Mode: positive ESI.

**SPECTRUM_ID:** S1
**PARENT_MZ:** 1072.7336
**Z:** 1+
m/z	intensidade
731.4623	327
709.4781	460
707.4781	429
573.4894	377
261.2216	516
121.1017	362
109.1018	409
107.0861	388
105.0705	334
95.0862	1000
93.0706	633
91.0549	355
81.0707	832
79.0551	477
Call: Low-mass fragments fit 121.1017 C9H13+, 109.1018 C8H13+, 107.0861 C8H11+, 105.0705 C8H9+, 95.0862 C7H11+, 93.0706 C7H9+, 91.0549 C7H7+, 81.0707 C6H9+, 79.0551 C6H7+. No confident formula. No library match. tR 14.5 min.

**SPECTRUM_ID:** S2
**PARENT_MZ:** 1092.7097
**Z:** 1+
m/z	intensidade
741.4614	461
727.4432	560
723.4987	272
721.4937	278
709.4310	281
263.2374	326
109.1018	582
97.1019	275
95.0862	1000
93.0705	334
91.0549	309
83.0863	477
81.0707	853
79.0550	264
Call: Low-mass fragments fit 109.1018 C8H13+, 97.1019 C7H13+, 95.0862 C7H11+, 93.0705 C7H9+, 91.0549 C7H7+, 83.0863 C6H11+, 81.0707 C6H9+, 79.0550 C6H7+. No confident formula. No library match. tR 14.5 min.

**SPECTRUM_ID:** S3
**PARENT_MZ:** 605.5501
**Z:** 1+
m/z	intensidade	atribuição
605.5511	1000	C39H73O4+ precursor
264.2684	81
121.1014	102	C9H13+
109.1019	170	C8H13+
97.1020	134	C7H13+
95.0863	369	C7H11+
85.1019	123	C6H13+
83.0863	202	C6H11+
81.0708	259	C6H9+
71.0864	220	C5H11+
69.0708	243	C5H9+
67.0551	198	C5H7+
57.0709	215	C4H9+
55.0552	97	C4H7+
Call: Ion formula probably C39H73O4+. Class: Glycerolipids. (p = 0.83). tR 14.5 min.

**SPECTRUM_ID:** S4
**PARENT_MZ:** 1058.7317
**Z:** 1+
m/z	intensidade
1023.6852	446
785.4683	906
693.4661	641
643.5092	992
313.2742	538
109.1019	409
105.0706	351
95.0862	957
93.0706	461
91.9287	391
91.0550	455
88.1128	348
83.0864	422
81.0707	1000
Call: Low-mass fragments fit 109.1019 C8H13+, 105.0706 C8H9+, 95.0862 C7H11+, 93.0706 C7H9+, 91.0550 C7H7+, 88.1128 C5H14N+, 83.0864 C6H11+, 81.0707 C6H9+. No confident formula. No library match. tR 14.5 min.

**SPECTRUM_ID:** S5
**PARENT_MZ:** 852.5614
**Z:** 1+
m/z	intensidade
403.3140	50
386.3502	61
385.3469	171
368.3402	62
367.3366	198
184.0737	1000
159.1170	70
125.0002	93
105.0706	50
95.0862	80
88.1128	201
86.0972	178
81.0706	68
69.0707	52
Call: Low-mass fragments fit 95.0862 C7H11+, 88.1128 C5H14N+, 86.0972 C5H12N+, 81.0706 C6H9+, 69.0707 C5H9+. No confident formula. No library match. tR 14.5 min.

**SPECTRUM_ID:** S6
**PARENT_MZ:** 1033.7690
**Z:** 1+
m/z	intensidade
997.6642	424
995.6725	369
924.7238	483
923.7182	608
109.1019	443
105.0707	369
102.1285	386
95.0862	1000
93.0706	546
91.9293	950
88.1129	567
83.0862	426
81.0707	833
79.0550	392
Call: Low-mass fragments fit 109.1019 C8H13+, 105.0707 C8H9+, 102.1285 C6H16N+, 95.0862 C7H11+, 93.0706 C7H9+, 88.1129 C5H14N+, 83.0862 C6H11+, 81.0707 C6H9+, 79.0550 C6H7+. No confident formula. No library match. tR 14.5 min.

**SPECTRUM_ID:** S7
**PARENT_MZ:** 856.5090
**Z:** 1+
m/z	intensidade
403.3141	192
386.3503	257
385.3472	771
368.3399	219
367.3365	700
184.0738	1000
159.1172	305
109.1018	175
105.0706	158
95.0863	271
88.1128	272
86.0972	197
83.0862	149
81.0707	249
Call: Low-mass fragments fit 159.1172 C12H15+, 109.1018 C8H13+, 105.0706 C8H9+, 95.0863 C7H11+, 88.1128 C5H14N+, 86.0972 C5H12N+, 83.0862 C6H11+, 81.0707 C6H9+. No confident formula. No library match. tR 14.5 min.

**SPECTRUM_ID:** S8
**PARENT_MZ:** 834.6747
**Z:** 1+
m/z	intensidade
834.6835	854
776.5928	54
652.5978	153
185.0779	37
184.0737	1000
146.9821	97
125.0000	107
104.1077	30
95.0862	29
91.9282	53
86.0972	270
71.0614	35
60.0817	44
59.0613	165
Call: Low-mass fragments fit 86.0972 C5H12N+, 59.0613 C2H7N2+. No confident formula. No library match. tR 14.5 min.

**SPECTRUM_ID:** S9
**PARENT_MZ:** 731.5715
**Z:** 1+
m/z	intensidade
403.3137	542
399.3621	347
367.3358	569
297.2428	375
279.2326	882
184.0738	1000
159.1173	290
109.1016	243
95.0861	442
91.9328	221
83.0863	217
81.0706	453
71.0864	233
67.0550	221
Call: Low-mass fragments fit 159.1173 C12H15+, 109.1016 C8H13+, 95.0861 C7H11+, 83.0863 C6H11+, 81.0706 C6H9+, 71.0864 C5H11+, 67.0550 C5H7+. No confident formula. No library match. tR 14.6 min.

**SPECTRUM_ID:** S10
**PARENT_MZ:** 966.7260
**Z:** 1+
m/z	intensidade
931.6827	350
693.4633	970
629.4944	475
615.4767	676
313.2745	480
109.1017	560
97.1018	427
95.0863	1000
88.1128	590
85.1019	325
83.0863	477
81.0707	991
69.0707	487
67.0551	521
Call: Low-mass fragments fit 109.1017 C8H13+, 97.1018 C7H13+, 95.0863 C7H11+, 88.1128 C5H14N+, 85.1019 C6H13+, 83.0863 C6H11+, 81.0707 C6H9+, 69.0707 C5H9+, 67.0551 C5H7+. No confident formula. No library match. tR 14.6 min.

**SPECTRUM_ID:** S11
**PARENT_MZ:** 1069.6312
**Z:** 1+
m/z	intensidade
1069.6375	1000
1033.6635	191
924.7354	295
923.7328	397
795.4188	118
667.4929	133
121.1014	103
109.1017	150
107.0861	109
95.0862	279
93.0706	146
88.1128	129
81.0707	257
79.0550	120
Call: Precursor loses HCl to 1033.6635. Low-mass fragments fit 121.1014 C9H13+, 109.1017 C8H13+, 107.0861 C8H11+, 95.0862 C7H11+, 93.0706 C7H9+, 88.1128 C5H14N+, 81.0707 C6H9+, 79.0550 C6H7+. No confident formula. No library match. tR 14.6 min.

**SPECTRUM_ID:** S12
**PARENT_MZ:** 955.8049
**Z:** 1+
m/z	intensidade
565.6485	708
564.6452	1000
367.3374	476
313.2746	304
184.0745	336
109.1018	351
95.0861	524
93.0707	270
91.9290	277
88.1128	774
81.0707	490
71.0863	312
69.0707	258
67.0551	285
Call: Low-mass fragments fit 109.1018 C8H13+, 95.0861 C7H11+, 93.0707 C7H9+, 88.1128 C5H14N+, 81.0707 C6H9+, 71.0863 C5H11+, 69.0707 C5H9+, 67.0551 C5H7+. No confident formula. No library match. tR 14.6 min.

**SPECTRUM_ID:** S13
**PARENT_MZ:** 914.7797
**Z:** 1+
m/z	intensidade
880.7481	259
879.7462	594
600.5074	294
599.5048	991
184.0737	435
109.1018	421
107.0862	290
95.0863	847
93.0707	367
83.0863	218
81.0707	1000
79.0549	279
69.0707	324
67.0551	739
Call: Precursor loses H2O + NH3 to 879.7462. Low-mass fragments fit 109.1018 C8H13+, 107.0862 C8H11+, 95.0863 C7H11+, 93.0707 C7H9+, 83.0863 C6H11+, 81.0707 C6H9+, 79.0549 C6H7+, 69.0707 C5H9+, 67.0551 C5H7+. No confident formula. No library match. tR 14.6 min.

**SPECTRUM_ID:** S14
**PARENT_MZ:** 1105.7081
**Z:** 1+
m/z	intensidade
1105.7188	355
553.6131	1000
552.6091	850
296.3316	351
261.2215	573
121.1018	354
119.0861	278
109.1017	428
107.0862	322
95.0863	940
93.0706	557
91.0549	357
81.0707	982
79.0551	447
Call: Low-mass fragments fit 121.1018 C9H13+, 119.0861 C9H11+, 109.1017 C8H13+, 107.0862 C8H11+, 95.0863 C7H11+, 93.0706 C7H9+, 91.0549 C7H7+, 81.0707 C6H9+, 79.0551 C6H7+. No confident formula. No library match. tR 14.6 min.

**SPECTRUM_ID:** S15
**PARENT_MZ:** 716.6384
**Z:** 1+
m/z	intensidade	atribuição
681.6030	646	C42H81O6+
415.3427	888	C24H47O5+
341.3058	1000	C21H41O3+
109.1018	346	C8H13+
97.1019	265	C7H13+
95.0863	637	C7H11+
85.1019	415	C6H13+
83.0864	333	C6H11+
81.0707	481	C6H9+
75.0449	340	C3H7O2+
71.0864	604	C5H11+
67.0551	263	C5H7+
57.0708	511	C4H9+
57.0345	295	C3H5O+
Call: Tentatively CCCCCCCCCCCCCCCCCC(=O)OCC(O)COCC(CO)OC(=O)CCCCCCCCCCCCCCCCC or a related isomer (C42H82O7, [M+NH4]+). Class: Glycerolipids. (p = 0.52). tR 14.6 min.
Ranked candidates for C42H82O7 [M+NH4]+: CCCCCCCCCCCCCCCCCC(=O)OCC(O)COCC(O)COC(=O)CCCCCCCCCCCCCCCCC (0.09); CCCCCCCCCCCCCCCCCC(=O)OCC(COCC(O)CO)OC(=O)CCCCCCCCCCCCCCCCC (0.07); CCCCCCCCCCCCCCCCCC(=O)OCC(O)COCC(CO)OC(=O)CCCCCCCCCCCCCCCCC (0.05); CCCCCCCCCCCCCCCCCC(=O)OC(CO)COCC(CO)OC(=O)CCCCCCCCCCCCCCCCC (0.03); none of these (0.76)

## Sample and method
Species: Homo sapiens
Instrument: Q-Exactive
Study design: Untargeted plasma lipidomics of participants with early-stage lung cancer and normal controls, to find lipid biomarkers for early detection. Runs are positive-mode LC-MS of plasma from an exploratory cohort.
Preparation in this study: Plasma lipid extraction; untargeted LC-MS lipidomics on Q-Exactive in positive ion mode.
Clinical group: early-stage lung cancer
Material: plasma
Method: positive mode LC-MS, Q-Exactive
Data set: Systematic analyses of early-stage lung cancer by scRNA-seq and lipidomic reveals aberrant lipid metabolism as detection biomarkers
